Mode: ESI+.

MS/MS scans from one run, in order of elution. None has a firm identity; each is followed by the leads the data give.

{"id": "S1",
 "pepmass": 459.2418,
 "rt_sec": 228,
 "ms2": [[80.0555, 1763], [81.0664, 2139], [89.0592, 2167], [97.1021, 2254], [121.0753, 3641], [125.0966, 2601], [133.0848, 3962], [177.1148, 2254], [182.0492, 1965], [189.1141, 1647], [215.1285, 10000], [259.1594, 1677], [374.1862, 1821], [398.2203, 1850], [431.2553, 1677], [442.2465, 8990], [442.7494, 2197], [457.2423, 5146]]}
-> Fragments with one fitting formula: 125.0966 C8H13O+, 121.0753 C7H9N2+, 89.0592 C4H9O2+. Possible markers: 89.0592 (polyethylene glycol unit). No formula scored well. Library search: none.

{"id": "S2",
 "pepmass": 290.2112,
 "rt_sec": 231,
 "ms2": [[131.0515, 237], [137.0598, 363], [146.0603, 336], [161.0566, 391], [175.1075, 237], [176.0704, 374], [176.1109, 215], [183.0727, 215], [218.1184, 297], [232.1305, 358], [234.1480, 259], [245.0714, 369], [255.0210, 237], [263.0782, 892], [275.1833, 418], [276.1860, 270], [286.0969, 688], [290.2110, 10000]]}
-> Tentative composition C18H28NO2+.

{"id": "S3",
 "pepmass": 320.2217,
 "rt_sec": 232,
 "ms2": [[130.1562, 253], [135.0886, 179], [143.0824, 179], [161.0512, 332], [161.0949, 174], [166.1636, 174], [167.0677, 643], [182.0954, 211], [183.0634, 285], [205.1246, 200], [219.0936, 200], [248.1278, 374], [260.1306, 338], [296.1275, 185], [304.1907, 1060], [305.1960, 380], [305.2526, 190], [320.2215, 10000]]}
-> Tentative composition C19H30NO3+.
